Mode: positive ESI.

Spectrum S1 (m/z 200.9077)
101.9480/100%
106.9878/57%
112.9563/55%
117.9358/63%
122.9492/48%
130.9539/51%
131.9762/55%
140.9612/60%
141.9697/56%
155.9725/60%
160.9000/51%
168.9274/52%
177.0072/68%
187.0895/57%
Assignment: Likely inorganic or metal-containing ion. RT 9.8 min.

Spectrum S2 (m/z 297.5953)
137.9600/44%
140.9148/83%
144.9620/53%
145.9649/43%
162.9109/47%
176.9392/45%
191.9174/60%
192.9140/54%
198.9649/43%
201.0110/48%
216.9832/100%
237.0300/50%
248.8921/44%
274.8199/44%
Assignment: Likely inorganic or metal-containing ion. RT 9.4 min.

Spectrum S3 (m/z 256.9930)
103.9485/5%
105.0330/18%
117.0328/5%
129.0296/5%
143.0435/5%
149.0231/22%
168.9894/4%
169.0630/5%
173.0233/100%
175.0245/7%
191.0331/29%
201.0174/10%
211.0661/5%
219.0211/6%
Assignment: Likely metal adduct ion. RT 3.9 min.

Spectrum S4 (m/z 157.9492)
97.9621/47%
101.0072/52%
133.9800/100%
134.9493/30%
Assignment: Likely inorganic or metal-containing ion. RT 1.3 min.

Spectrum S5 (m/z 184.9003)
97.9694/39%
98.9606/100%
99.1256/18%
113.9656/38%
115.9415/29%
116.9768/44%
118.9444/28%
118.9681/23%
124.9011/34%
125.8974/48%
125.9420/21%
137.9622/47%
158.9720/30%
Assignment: Likely inorganic or metal-containing ion. RT 10.0 min.

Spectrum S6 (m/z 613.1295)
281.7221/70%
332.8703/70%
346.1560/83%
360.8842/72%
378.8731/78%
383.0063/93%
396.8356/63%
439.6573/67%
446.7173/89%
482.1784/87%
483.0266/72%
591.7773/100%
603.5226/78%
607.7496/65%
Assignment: Likely inorganic or metal-containing ion. RT 3.5 min.

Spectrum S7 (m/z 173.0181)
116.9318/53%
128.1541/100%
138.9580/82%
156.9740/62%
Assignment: Likely inorganic or metal-containing ion. RT 1.4 min.

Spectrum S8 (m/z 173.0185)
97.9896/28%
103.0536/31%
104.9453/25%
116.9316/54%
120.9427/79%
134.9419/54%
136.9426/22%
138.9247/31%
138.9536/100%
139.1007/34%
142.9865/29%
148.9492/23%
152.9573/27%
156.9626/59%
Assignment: Likely inorganic or metal-containing ion. RT 1.9 min.

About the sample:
Acquired on: maXis
Preparation in this study: Compounds diluted from 10 mM DMSO stock into methanol to 10 µM; Kinetex C18 column, 7 min water-acetonitrile gradient with 0.1% formic acid, Bruker maXis qTOF, positive ESI, data-dependent MS/MS.
Sample metadata: material: ELEGANTISSINE; method: Bruker maXis qTOF, C18, positive ESI, data-dependent MS/MS; run type: standard; extract: methanol
Dataset: Pretwick Phytochemical Library (NIH)
Accession: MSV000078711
